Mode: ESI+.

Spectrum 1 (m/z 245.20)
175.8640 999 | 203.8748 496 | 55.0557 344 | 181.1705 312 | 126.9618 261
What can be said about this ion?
Reads as inorganic or metal-containing ion. A better scan would help confirm this. (p = 0.78). Retention time: 901 s.

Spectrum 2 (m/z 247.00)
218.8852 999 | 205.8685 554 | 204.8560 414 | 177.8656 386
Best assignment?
Reads as inorganic or metal-containing ion. A better scan would help confirm this. (p = 0.78). Retention time: 901 s.

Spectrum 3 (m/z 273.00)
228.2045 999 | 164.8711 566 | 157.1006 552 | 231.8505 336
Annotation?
Reads as inorganic or metal-containing ion. A better scan would help confirm this. (p = 0.78). Retention time: 901 s.

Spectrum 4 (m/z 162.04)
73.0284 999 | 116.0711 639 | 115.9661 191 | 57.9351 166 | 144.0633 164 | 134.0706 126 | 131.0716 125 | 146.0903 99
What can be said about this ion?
Unknown. Retention time: 902 s.

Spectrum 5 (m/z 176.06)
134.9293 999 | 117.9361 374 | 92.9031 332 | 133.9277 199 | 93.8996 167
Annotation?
Reads as inorganic or metal-containing ion. A better scan would help confirm this. (p = 0.78). Retention time: 902 s.

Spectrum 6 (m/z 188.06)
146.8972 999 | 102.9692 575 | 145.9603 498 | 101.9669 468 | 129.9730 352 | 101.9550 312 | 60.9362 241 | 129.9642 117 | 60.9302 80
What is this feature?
Reads as inorganic or metal-containing ion. A better scan would help confirm this. (p = 0.78). Retention time: 902 s.

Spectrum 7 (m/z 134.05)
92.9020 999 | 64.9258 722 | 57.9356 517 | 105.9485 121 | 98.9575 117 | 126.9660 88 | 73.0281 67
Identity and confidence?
Reads as inorganic or metal-containing ion. (p = 0.80). Retention time: 902 s.

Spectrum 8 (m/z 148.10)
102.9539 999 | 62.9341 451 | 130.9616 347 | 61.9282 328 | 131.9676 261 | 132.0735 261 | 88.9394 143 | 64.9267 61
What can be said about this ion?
Reads as inorganic or metal-containing ion. (p = 0.80). Retention time: 902 s.

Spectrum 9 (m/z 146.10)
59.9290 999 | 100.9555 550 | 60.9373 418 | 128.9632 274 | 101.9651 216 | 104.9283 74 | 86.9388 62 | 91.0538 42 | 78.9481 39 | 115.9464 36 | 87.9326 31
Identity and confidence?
Reads as inorganic or metal-containing ion. (p = 0.80). Retention time: 902 s.

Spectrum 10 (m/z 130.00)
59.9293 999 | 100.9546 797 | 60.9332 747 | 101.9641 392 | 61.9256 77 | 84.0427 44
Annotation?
Reads as inorganic or metal-containing ion. (p = 0.80). Retention time: 903 s.

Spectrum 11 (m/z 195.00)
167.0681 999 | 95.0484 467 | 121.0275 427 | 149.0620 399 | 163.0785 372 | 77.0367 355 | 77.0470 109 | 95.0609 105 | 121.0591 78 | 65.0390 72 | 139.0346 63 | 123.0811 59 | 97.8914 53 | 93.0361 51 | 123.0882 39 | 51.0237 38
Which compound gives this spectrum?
No confident match or formula. Retention time: 903 s.

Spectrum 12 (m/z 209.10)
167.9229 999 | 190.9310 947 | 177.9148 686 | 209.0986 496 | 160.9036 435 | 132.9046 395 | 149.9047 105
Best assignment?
Reads as inorganic or metal-containing ion. A better scan would help confirm this. (p = 0.78). Retention time: 903 s.

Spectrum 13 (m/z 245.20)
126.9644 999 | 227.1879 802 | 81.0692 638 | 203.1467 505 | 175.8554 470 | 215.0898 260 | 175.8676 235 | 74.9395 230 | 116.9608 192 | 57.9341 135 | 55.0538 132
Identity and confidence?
Reads as inorganic or metal-containing ion. A better scan would help confirm this. (p = 0.78). Retention time: 904 s.

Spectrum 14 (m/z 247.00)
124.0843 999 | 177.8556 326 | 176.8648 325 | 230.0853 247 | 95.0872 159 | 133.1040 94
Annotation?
Reads as inorganic or metal-containing ion. A better scan would help confirm this. (p = 0.78). Retention time: 904 s.

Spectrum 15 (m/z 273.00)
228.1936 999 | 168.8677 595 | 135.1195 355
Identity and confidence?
Reads as inorganic or metal-containing ion. A better scan would help confirm this. (p = 0.78). Retention time: 904 s.

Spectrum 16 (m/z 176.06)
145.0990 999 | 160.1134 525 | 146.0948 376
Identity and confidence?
Reads as inorganic or metal-containing ion. A better scan would help confirm this. (p = 0.78). Retention time: 904 s.

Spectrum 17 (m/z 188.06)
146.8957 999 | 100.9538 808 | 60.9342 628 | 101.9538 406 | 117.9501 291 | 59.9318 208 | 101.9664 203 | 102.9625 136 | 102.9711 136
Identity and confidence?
Reads as inorganic or metal-containing ion. (p = 0.80). Retention time: 904 s.

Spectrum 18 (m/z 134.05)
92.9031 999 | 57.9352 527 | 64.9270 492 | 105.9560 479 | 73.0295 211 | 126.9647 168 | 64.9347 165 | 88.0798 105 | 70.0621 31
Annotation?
Reads as inorganic or metal-containing ion. (p = 0.80). Retention time: 905 s.

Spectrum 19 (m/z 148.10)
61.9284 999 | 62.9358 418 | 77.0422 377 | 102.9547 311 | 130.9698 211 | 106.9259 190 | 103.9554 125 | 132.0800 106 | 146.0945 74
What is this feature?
Reads as inorganic or metal-containing ion. A better scan would help confirm this. (p = 0.78). Retention time: 905 s.

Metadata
Acquired on: ABI Sciex 5600 TripleTOF
Preparation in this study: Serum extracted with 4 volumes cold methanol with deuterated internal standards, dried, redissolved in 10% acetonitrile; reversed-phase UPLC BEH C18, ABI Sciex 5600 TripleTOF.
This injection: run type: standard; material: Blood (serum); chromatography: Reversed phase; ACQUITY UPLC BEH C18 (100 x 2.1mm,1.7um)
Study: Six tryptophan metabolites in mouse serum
